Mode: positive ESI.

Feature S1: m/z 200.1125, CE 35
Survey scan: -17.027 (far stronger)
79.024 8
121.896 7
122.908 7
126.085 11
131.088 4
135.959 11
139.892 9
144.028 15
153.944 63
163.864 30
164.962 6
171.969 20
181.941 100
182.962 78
Ion formula probably C6H18NO6+. Another ion of the same compound would help confirm this. Much of the strong signal is not assigned to this ion. It comes off at 12.3 min.

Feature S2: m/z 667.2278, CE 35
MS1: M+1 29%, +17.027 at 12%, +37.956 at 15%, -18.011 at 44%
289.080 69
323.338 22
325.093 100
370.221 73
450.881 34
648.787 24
Ranked ion formulas (unconfirmed): C37H35N2O10+, score 0.13. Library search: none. It comes off at 12.5 min.

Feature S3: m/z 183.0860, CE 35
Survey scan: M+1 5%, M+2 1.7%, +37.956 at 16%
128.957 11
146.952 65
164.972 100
Ion formula probably C6H15O6+. This scan alone may not settle the call. Much of the strong signal is not assigned to this ion. It comes off at 12.5 min.

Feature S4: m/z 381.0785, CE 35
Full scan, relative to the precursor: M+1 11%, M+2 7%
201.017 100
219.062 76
Ranked ion formulas (unconfirmed): C13H21N2O7S2+, score 0.16. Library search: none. It comes off at 12.9 min.

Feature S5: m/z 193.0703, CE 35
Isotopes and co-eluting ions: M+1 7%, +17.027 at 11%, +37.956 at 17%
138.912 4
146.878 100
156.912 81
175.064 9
Ion formula probably C7H13O6+. Much of the strong signal is not assigned to this ion. It comes off at 13.4 min.

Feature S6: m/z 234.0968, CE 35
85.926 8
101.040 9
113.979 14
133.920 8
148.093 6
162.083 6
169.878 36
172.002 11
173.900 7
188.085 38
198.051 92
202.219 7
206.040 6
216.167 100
Ion formula probably C9H16NO6+. Another ion of the same compound would help confirm this. Much of the strong signal is not assigned to this ion. It comes off at 13.5 min.

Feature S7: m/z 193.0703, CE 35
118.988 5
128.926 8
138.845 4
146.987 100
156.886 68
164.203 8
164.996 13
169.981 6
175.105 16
Ion formula probably C7H13O6+. This scan alone may not settle the call. Much of the strong signal is not assigned to this ion. The spectrum may be mixed. It comes off at 14.2 min.

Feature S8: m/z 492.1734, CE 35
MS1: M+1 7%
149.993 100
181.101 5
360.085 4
Ranked ion formulas (unconfirmed): C24H27N3NaO7+, score 0.10. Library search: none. It comes off at 14.7 min.

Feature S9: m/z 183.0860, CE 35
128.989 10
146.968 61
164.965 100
Ion formula probably C6H15O6+. Much of the strong signal is not assigned to this ion. The spectrum may be mixed. It comes off at 14.8 min.

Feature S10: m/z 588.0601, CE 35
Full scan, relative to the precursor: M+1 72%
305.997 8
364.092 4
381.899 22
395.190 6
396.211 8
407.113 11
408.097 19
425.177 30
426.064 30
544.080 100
Formula: undetermined. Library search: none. It comes off at 15.2 min.

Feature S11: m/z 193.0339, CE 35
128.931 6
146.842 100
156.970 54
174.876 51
Likely inorganic or metal-containing ion. This scan alone may not settle the call. The spectrum may be mixed. It comes off at 15.4 min.

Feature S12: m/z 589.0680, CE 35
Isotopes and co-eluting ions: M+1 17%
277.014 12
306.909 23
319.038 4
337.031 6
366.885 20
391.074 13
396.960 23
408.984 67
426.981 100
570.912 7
Likely inorganic or metal-containing ion. It comes off at 15.4 min.

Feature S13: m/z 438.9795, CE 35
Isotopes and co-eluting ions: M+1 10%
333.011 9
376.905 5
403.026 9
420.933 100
Likely inorganic or metal-containing ion. It comes off at 15.5 min.

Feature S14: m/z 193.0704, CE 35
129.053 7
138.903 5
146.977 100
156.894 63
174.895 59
Ion formula probably C7H13O6+. Much of the strong signal is not assigned to this ion. The spectrum may be mixed. It comes off at 15.6 min.

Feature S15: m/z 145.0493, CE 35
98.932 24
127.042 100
Ion formula probably C6H9O4+. It comes off at 15.6 min.

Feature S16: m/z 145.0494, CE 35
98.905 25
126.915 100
Ion formula probably C6H9O4+. This scan alone may not settle the call. Much of the strong signal is not assigned to this ion. It comes off at 15.7 min.

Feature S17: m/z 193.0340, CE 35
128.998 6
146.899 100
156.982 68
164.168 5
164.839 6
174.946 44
Likely inorganic or metal-containing ion. The spectrum may be mixed. It comes off at 15.8 min.

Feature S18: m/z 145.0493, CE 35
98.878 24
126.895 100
Ion formula probably C6H9O4+. This scan alone may not settle the call. Much of the strong signal is not assigned to this ion. It comes off at 15.8 min.

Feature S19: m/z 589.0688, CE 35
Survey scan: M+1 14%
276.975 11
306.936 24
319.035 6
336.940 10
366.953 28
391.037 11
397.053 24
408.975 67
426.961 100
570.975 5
Likely inorganic or metal-containing ion. It comes off at 15.8 min.

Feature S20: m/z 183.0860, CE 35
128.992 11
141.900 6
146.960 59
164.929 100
Likely inorganic or metal-containing ion. This scan alone may not settle the call. The spectrum may be mixed. It comes off at 16.1 min.

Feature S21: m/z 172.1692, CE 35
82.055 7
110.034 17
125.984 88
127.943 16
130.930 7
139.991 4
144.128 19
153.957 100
Ion formula probably C10H22NO+. This scan alone may not settle the call. Much of the strong signal is not assigned to this ion. It comes off at 16.3 min.

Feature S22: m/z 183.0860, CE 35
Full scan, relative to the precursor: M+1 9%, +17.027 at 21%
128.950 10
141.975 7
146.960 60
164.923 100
Ion formula probably C6H15O6+. This scan alone may not settle the call. Much of the strong signal is not assigned to this ion. It comes off at 16.5 min.

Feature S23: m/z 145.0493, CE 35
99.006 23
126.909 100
Ion formula probably C6H9O4+. Much of the strong signal is not assigned to this ion. It comes off at 16.7 min.

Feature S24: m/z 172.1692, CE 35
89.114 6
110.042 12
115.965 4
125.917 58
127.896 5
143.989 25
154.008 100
Ion formula probably C10H22NO+. Much of the strong signal is not assigned to this ion. It comes off at 16.7 min.

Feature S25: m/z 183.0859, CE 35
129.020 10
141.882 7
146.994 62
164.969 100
Ion formula probably C6H15O6+. Much of the strong signal is not assigned to this ion. The spectrum may be mixed. It comes off at 17.0 min.

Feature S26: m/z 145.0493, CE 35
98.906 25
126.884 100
Ion formula probably C6H9O4+. This scan alone may not settle the call. Much of the strong signal is not assigned to this ion. The spectrum may be mixed. It comes off at 17.1 min.

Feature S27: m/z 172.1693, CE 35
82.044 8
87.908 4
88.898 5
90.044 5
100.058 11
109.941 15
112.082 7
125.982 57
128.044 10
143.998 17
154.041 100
Ion formula probably C10H22NO+. Much of the strong signal is not assigned to this ion. It comes off at 17.1 min.

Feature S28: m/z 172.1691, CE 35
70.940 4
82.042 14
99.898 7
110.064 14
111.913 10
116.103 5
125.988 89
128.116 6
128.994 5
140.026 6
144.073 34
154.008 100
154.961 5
Ion formula probably C10H22NO+. This scan alone may not settle the call. Much of the strong signal is not assigned to this ion. It comes off at 17.6 min.

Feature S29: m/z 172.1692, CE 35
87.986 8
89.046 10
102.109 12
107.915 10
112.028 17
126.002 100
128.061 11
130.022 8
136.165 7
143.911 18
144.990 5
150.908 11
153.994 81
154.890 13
Ion formula probably C10H22NO+. Much of the strong signal is not assigned to this ion. The spectrum may be mixed. It comes off at 18.0 min.

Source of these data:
Listed for the study as a whole: Petroselinum crispum, blank sample
Acquired on: LTQ-FT (Thermo Fisher Scientific)
Sample metadata: tissue: shoot; treatment: greenhouse grown; cultivar: Paramount
Dataset: LC-MS analysis of parsley
Accession: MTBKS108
